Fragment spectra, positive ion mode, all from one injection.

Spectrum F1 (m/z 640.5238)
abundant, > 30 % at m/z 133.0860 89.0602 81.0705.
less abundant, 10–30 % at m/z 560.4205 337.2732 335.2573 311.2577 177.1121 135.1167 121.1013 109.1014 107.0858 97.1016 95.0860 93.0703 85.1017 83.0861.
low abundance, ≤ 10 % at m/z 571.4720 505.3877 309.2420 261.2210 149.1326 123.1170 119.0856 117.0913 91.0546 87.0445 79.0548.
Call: Fragments with one fitting formula: 149.1326 C11H17+, 135.1167 C10H15+, 133.0860 C6H13O3+, 123.1170 C9H15+, 121.1013 C9H13+, 119.0856 C9H11+, 117.0913 C6H13O2+, 109.1014 C8H13+, 107.0858 C8H11+, 97.1016 C7H13+, 95.0860 C7H11+, 93.0703 C7H9+, 91.0546 C7H7+, 89.0602 C4H9O2+, 87.0445 C4H7O2+, 85.1017 C6H13+, 83.0861 C6H11+, 81.0705 C6H9+, 79.0548 C6H7+. Possible markers: 133.0860 (polyethylene glycol unit), 89.0602 (polyethylene glycol unit). RT 377 s.

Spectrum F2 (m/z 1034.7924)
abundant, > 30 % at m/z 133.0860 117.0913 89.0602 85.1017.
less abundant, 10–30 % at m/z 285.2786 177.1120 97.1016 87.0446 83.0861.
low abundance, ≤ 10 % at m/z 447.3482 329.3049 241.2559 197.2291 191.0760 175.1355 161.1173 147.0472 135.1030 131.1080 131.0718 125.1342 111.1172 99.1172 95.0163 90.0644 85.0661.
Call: Fragments with one fitting formula: 161.1173 C8H17O3+, 133.0860 C6H13O3+, 117.0913 C6H13O2+, 111.1172 C8H15+, 99.1172 C7H15+, 97.1016 C7H13+, 89.0602 C4H9O2+, 87.0446 C4H7O2+, 85.1017 C6H13+, 83.0861 C6H11+. Possible markers: 133.0860 (polyethylene glycol unit), 89.0602 (polyethylene glycol unit). RT 380 s.

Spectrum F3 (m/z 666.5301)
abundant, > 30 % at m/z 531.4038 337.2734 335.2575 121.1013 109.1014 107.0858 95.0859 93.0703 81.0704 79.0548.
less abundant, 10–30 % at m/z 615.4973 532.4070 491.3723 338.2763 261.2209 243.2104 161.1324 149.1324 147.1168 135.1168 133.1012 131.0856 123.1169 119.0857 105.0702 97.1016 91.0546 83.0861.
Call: Best ion formula, uncertain: C39H72NO7+. Confidence 0.56. RT 380 s.
Fragment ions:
- 79.0548 C6H7+
- 81.0704 C6H9+
- 83.0861 C6H11+
- 91.0546 C7H7+
- 93.0703 C7H9+
- 95.0859 C7H11+
- 97.1016 C7H13+
- 105.0702 C8H9+
- 107.0858 C8H11+
- 109.1014 C8H13+
- 119.0857 C9H11+
- 121.1013 C9H13+
- 123.1169 C9H15+
- 131.0856 C10H11+
- 133.1012 C10H13+
- 135.1168 C10H15+
- 147.1168 C11H15+
- 149.1324 C11H17+
- 161.1324 C12H17+
- 243.2104 C18H27+
- 261.2209 C18H29O+
- 335.2575 C21H35O3+
- 337.2734 C21H37O3+
- 491.3723 C30H51O5+

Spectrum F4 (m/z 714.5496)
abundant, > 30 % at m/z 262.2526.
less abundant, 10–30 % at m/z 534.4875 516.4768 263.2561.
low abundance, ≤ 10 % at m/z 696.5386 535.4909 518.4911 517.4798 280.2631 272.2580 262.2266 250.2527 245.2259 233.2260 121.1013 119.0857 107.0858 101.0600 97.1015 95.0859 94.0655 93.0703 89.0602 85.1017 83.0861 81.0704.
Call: Tentatively the lipid HexCer 34:2;O3 (C40H75NO9, [M+H]+). Confidence 0.51. RT 383 s.
Fragment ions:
- 81.0704 C6H9+
- 85.1017 C6H13+
- 94.0655 C6H8N+
- 95.0859 C7H11+
- 97.1015 C7H13+
- 121.1013 C9H13+
- 250.2527 C17H32N+
- 262.2526 C18H32N+
- 272.2580 C16H34NO2+
- 280.2631 C18H34NO+
- 516.4768 C34H62NO2+
- 518.4911 C34H64NO2+
- 534.4875 C34H64NO3+

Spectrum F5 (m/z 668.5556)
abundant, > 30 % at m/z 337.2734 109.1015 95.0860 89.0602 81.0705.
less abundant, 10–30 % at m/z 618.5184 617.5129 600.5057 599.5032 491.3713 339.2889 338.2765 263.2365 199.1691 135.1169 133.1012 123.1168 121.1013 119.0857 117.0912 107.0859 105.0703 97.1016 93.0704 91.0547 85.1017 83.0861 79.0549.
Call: Ranked ion formulas (unconfirmed): C38H74N3O6+ (score 0.16, explains 91%). Fragments with one fitting formula: 135.1169 C10H15+, 133.1012 C10H13+, 123.1168 C9H15+, 121.1013 C9H13+, 119.0857 C9H11+, 117.0912 C6H13O2+, 109.1015 C8H13+, 107.0859 C8H11+, 105.0703 C8H9+, 97.1016 C7H13+, 95.0860 C7H11+, 93.0704 C7H9+, 91.0547 C7H7+, 89.0602 C4H9O2+, 85.1017 C6H13+, 83.0861 C6H11+, 81.0705 C6H9+, 79.0549 C6H7+. Possible markers: 89.0602 (polyethylene glycol unit). RT 391 s.

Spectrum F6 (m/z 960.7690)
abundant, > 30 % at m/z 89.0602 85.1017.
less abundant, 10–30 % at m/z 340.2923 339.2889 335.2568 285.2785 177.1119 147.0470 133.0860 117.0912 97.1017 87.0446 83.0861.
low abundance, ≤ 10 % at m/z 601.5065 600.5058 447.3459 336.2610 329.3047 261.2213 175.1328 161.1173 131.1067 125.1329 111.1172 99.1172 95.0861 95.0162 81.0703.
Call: Fragments with one fitting formula: 161.1173 C8H17O3+, 133.0860 C6H13O3+, 117.0912 C6H13O2+, 111.1172 C8H15+, 99.1172 C7H15+, 97.1017 C7H13+, 95.0861 C7H11+, 89.0602 C4H9O2+, 87.0446 C4H7O2+, 85.1017 C6H13+, 83.0861 C6H11+, 81.0703 C6H9+. Possible markers: 133.0860 (polyethylene glycol unit), 89.0602 (polyethylene glycol unit). RT 392 s.

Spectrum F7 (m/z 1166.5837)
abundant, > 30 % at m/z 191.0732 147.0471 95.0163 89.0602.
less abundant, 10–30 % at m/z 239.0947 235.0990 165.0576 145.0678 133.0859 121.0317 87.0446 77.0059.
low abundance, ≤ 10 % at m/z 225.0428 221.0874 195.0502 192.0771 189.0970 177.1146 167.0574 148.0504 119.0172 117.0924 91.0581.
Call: Fragments with one fitting formula: 89.0602 C4H9O2+, 87.0446 C4H7O2+. Possible markers: 89.0602 (polyethylene glycol unit). RT 395 s.

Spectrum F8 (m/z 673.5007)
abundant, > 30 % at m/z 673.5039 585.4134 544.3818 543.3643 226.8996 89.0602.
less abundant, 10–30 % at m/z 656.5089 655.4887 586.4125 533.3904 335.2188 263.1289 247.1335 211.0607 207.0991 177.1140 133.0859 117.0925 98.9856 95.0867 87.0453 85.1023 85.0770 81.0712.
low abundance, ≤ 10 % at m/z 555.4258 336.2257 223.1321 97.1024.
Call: Best ion formula, uncertain: C39H70NaO7+. RT 395 s.
Fragment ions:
- 207.0991 C10H16NaO3+
- 211.0607 C10H11O5+
- 223.1321 C13H19O3+
- 247.1335 C15H19O3+
- 263.1289 C15H19O4+
- 335.2188 C18H32NaO4+
- 543.3643 C31H52NaO6+
- 585.4134 C34H58NaO6+ loss of C5H12O
- 655.4887 C39H68NaO6+ loss of H2O
- 673.5039 C39H70NaO7+ (precursor)

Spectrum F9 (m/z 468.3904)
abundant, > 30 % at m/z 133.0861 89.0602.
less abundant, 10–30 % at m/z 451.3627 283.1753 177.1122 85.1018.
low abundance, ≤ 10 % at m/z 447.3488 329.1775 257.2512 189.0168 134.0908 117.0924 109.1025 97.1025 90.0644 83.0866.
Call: C24H54NO7+; most likely C24H50O7 as [M+NH4]+. No structure assigned. Likely class: Organooxygen compounds. Confidence 0.80. RT 396 s.
Fragment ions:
- 85.1018 C6H13+
- 283.1753 C12H27O7+
- 451.3627 C24H51O7+ loss of NH3
Ranked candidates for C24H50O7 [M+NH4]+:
- Hexaethylene glycol monododecyl ether, CCCCCCCCCCCCOCCOCCOCCOCCOCCOCCO 20%
- CCCCCCCCCCC(C)OCCOCCOCCOCCOCCOCCO (in silico) 5%
- other 75%

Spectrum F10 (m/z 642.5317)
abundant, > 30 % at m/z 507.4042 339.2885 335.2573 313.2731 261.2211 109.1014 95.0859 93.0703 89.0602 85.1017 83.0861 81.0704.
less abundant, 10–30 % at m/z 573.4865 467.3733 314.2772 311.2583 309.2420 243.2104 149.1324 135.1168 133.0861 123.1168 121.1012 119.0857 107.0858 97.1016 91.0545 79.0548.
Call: Fragments with one fitting formula: 149.1324 C11H17+, 135.1168 C10H15+, 133.0861 C6H13O3+, 123.1168 C9H15+, 121.1012 C9H13+, 119.0857 C9H11+, 109.1014 C8H13+, 107.0858 C8H11+, 97.1016 C7H13+, 95.0859 C7H11+, 93.0703 C7H9+, 91.0545 C7H7+, 89.0602 C4H9O2+, 85.1017 C6H13+, 83.0861 C6H11+, 81.0704 C6H9+, 79.0548 C6H7+. Possible markers: 133.0861 (polyethylene glycol unit), 91.0545 (benzyl or tropylium), 89.0602 (polyethylene glycol unit). RT 396 s.

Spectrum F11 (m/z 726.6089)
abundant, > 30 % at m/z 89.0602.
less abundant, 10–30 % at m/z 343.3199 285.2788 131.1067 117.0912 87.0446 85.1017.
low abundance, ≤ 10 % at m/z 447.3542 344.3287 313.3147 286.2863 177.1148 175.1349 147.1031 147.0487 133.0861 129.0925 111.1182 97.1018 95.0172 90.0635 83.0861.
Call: Fragments with one fitting formula: 133.0861 C6H13O3+, 131.1067 C7H15O2+, 117.0912 C6H13O2+, 97.1018 C7H13+, 89.0602 C4H9O2+, 87.0446 C4H7O2+, 85.1017 C6H13+, 83.0861 C6H11+. Possible markers: 89.0602 (polyethylene glycol unit). RT 396 s.

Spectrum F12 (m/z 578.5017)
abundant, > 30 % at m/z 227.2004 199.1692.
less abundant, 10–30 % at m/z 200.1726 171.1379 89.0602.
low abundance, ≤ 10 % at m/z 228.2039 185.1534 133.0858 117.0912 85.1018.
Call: Fragments with one fitting formula: 89.0602 C4H9O2+, 85.1018 C6H13+. RT 397 s.

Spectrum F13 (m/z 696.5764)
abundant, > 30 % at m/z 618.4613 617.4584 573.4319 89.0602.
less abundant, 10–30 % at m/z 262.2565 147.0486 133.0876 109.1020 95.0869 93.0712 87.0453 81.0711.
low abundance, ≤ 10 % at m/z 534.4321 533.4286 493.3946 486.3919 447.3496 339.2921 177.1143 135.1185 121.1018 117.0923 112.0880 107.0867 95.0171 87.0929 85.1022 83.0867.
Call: Best ion formula, uncertain: C41H78NO7+. Some main peaks are unassigned, so the spectrum may be mixed. RT 398 s.

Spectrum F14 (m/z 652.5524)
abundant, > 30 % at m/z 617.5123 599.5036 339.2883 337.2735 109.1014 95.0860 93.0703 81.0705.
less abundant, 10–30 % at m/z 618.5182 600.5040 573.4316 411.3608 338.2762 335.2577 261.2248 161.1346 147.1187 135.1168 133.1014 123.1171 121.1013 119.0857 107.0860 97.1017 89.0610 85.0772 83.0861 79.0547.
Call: Best ion formula, uncertain: C39H74NO6+. RT 403 s.
Fragment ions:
- 79.0547 C6H7+
- 81.0705 C6H9+
- 83.0861 C6H11+
- 93.0703 C7H9+
- 95.0860 C7H11+
- 97.1017 C7H13+
- 107.0860 C8H11+
- 109.1014 C8H13+
- 119.0857 C9H11+
- 121.1013 C9H13+
- 123.1171 C9H15+
- 133.1014 C10H13+
- 135.1168 C10H15+
- 335.2577 C21H35O3+
- 337.2735 C21H37O3+
- 339.2883 C21H39O3+
- 599.5036 C39H67O4+ loss of 2 H2O + NH3
- 617.5123 C39H69O5+ loss of H2O + NH3

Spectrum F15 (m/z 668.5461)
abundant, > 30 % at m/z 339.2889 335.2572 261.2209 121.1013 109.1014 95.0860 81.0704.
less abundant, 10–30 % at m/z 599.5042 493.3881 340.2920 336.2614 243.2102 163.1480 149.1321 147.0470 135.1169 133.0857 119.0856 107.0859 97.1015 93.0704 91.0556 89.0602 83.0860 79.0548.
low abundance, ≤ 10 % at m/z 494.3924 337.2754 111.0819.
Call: Best ion formula, uncertain: C39H74NO7+. RT 403 s.
Fragment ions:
- 79.0548 C6H7+
- 81.0704 C6H9+
- 83.0860 C6H11+
- 93.0704 C7H9+
- 95.0860 C7H11+
- 97.1015 C7H13+
- 107.0859 C8H11+
- 109.1014 C8H13+
- 119.0856 C9H11+
- 121.1013 C9H13+
- 135.1169 C10H15+
- 149.1321 C11H17+
- 163.1480 C12H19+
- 243.2102 C18H27+
- 261.2209 C18H29O+
- 335.2572 C21H35O3+
- 337.2754 C21H37O3+
- 339.2889 C21H39O3+
- 493.3881 C30H53O5+

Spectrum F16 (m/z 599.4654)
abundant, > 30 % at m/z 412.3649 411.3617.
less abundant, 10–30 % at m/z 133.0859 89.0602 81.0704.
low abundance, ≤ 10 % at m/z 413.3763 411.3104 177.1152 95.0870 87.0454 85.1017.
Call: C38H63O5+; most likely C38H62O5 as [M+H]+. No structure assigned. Likely class: Steroids and steroid derivatives. Confidence 0.76. RT 408 s.
Fragment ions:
- 81.0704 C6H9+
- 85.1017 C6H13+
- 411.3104 C24H43O5+
- 411.3617 C29H47O+
- 413.3763 C29H49O+
Ranked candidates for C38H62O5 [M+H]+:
- CCC(CCC(C)C1CCC2C3C(=O)C=C4CC(OC(=O)CCCCCCCC(=O)O)CCC4(C)C3CCC12C)C(C)C (in silico) 13%
- CCCCCCCCCCCCC=CC12C(=O)OC3(C)OC4(C)OC(=O)C(=CC1CCCCCCCCCCCC)C4C32 6%
- other 81%

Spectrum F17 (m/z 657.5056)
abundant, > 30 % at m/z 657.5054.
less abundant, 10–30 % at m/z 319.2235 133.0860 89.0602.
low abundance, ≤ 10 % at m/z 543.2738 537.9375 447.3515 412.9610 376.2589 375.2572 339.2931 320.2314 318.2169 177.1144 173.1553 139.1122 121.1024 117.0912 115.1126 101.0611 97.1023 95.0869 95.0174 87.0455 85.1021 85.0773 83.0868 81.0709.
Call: Best ion formula, uncertain: C39H70NaO6+. RT 410 s.
Fragment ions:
- 81.0709 C6H9+
- 85.1021 C6H13+
- 115.1126 C7H15O+
- 117.0912 C6H13O2+
- 139.1122 C9H15O+
- 319.2235 C18H32NaO3+
- 657.5054 C39H70NaO6+ (precursor)

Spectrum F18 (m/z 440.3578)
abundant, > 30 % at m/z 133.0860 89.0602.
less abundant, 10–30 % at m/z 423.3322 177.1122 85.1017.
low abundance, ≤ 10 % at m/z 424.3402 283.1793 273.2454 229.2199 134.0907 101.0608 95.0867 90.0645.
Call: [M+NH4]+ of C22H46O7; a weak lead is CCCCCCCCCCOCCOCCOCCOCCOCCOCCO or something close to it. Likely class: Organooxygen compounds. Confidence 0.51. RT 411 s.
Fragment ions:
- 85.1017 C6H13+
- 89.0602 C4H9O2+
- 133.0860 C6H13O3+
- 177.1122 C8H17O4+
- 423.3322 C22H47O7+ loss of NH3
Ranked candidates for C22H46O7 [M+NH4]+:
- CCCCCCCCCCOCCOCCOCCOCCOCCOCCO 32%
- CC(C)CCCCCCCOCCOCCOCCOCCOCCOCCO 6%
- other 62%

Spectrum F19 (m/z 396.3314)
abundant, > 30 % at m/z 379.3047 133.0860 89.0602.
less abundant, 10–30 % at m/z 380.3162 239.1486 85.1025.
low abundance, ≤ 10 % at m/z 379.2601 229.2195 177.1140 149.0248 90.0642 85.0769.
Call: C20H46NO6+; most likely C20H42O6 as [M+NH4]+. No structure assigned. Likely class: Organooxygen compounds. A better scan would help confirm this. Confidence 0.90. RT 411 s.
Fragment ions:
- 89.0602 C4H9O2+
- 133.0860 C6H13O3+
- 239.1486 C10H23O6+
- 379.3047 C20H43O6+ loss of NH3
Ranked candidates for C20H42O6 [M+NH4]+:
- 2-[2-[2-[2-(2-decoxyethoxy)ethoxy]ethoxy]ethoxy]ethanol, CCCCCCCCCCOCCOCCOCCOCCOCCO 40%
- CCCCCCC(C)CCOCCOCCOCCOCCOCCO 7%
- CCC(C)CCCCCCOCCOCCOCCOCCOCCO 6%
- CC(C)CCCC(C)CCOCCOCCOCCOCCOCCO 4%
- CC(C)CCCCCCCOCCOCCOCCOCCOCCO 3%
- other 40%

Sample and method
Source given for the study: environmental samples
MS platform: Q-Exactive
Preparation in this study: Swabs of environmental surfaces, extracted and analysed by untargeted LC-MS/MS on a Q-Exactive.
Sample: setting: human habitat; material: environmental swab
Data set: MS Human Habitat Group 2
Accession: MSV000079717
